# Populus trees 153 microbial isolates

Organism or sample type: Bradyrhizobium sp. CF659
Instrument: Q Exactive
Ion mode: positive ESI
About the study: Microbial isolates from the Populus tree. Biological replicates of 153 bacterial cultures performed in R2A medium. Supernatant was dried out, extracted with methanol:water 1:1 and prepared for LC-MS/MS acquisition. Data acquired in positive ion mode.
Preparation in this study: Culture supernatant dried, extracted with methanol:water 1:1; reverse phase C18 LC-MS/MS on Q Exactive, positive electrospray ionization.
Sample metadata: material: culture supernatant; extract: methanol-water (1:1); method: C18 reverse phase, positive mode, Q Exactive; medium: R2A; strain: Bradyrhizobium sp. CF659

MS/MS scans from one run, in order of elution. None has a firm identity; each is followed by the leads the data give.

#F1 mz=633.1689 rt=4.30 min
Major, above 33% of base peak: 121.026 [C5H6NaO2+]; 188.071 [C11H10NO2+]; 240.100 [C13H15NNaO2+]; 284.090 [C14H15NNaO4+]; 328.080 [C15H15NNaO6+]; 345.109 | Moderate, 8-33%: 120.042 [C5H7NNaO+]; 130.065 [C9H8N+]; 142.063 [C8H9NNa+]; 228.102 [C14H14NO2+]; 256.095 [C13H15NNaO3+]; 272.092 [C15H14NO4+]; 299.103 [C16H15N2O4+]; 301.119 [C16H17N2O4+]; 329.084 | Minor, below 8%: 136.037; 137.021 [C5H6NaO3+]; 143.047; 146.060; 198.053; 212.105; 226.108; 241.103; 272.114 [C12H18NO6+]; 283.108; 285.093; 306.098; 310.155; 346.112
What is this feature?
Ion formula probably C30H30N2NaO12+. Class: Carboxylic acids and derivatives.

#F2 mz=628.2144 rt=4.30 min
Major, above 33% of base peak: 306.097 [C15H16NO6+] | Moderate, 8-33%: 242.081 [C14H12NO3+]; 260.092 [C14H14NO4+]; 307.101 | Minor, below 8%: 120.081; 166.086; 198.091 [C13H12NO+]; 214.086; 261.095
What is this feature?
Ion formula probably C30H34N3O12+. This ion alone may not settle the call.

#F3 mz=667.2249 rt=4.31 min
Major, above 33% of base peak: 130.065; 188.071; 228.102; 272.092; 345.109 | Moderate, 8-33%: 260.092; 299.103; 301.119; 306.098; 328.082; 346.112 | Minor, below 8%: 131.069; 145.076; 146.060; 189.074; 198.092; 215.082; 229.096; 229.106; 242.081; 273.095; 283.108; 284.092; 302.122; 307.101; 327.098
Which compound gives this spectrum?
Low-mass fragments fit 130.065 C9H8N+. Ranked ion formulas (unconfirmed): C32H35N4O12+ (98% of fragment height).

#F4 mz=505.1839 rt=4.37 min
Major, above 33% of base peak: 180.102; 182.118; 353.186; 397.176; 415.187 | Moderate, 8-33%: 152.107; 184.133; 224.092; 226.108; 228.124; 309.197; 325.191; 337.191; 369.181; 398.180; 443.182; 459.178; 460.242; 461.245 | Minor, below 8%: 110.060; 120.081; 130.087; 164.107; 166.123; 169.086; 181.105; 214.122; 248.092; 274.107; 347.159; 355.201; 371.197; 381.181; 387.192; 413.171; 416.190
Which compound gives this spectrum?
Losses from the precursor: CH2O2 to 459.178. Low-mass fragments fit 169.086 C9H13O3+, 166.123 C10H16NO+, 164.107 C10H14NO+, 152.107 C9H14NO+, 130.087 C6H12NO2+, 120.081 C8H10N+, 110.060 C6H8NO+. Ranked ion formulas (unconfirmed): C24H29N2O10+ (93% of fragment height).

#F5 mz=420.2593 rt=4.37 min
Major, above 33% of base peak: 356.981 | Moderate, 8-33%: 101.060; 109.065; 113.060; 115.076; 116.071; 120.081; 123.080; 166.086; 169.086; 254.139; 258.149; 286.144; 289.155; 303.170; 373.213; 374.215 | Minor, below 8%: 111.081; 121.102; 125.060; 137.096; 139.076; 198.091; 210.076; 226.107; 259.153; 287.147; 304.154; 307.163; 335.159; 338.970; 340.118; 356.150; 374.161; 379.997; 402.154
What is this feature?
Ion formula probably C20H38NO8+. This spectrum alone may not be enough to confirm it.

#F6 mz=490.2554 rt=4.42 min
Major, above 33% of base peak: 229.155 [C11H21N2O3+]; 359.161 [C19H23N2O5+] | Moderate, 8-33%: 120.081 [C8H10N+]; 182.118 [C10H16NO2+]; 212.092 [C10H14NO4+]; 228.124 [C11H18NO4+]; 262.108 [C14H16NO4+]; 263.139 [C14H19N2O3+]; 325.176 [C16H25N2O5+]; 360.164 | Minor, below 8%: 114.055; 116.071 [C5H10NO2+]; 138.091 [C8H12NO+]; 166.087 [C9H12NO2+]; 183.149; 184.097 [C9H14NO3+]; 213.096; 216.103 [C13H14NO2+]; 230.159; 234.113 [C13H16NO3+]; 244.097; 313.155
What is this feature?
Likely formula C25H35N3O7 ([M+H]+, ion C25H36N3O7+).

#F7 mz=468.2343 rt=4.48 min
Major, above 33% of base peak: 212.092 [C10H14NO4+]; 229.155 [C11H21N2O3+]; 309.145 [C15H21N2O5+]; 337.140 [C16H21N2O6+] | Moderate, 8-33%: 281.150 [C14H21N2O4+] | Minor, below 8%: 115.075; 120.081; 130.065; 150.091; 152.107; 166.087 [C9H12NO2+]; 168.102 [C9H14NO2+]; 180.102; 182.118; 188.071; 189.076; 196.097 [C10H14NO3+]; 210.076 [C10H12NO4+]; 213.095; 216.103; 224.092; 230.158; 252.124; 254.139; 265.155 [C14H21N2O3+]; 310.148; 338.143
Identity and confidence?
Ion formula probably C22H34N3O8+. A better scan would help confirm this.

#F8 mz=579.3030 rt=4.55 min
Major, above 33% of base peak: 226.108 [C11H16NO4+]; 323.161 [C16H23N2O5+]; 351.156 [C17H23N2O6+] | Moderate, 8-33%: 229.155 [C11H21N2O3+]; 295.166 [C15H23N2O4+]; 324.164; 326.208 [C16H28N3O4+] | Minor, below 8%: 182.118 [C10H16NO2+]; 210.113; 227.111; 255.113; 283.108; 352.159; 448.208
What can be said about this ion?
Likely formula C28H42N4O9 ([M+H]+, ion C28H43N4O9+).
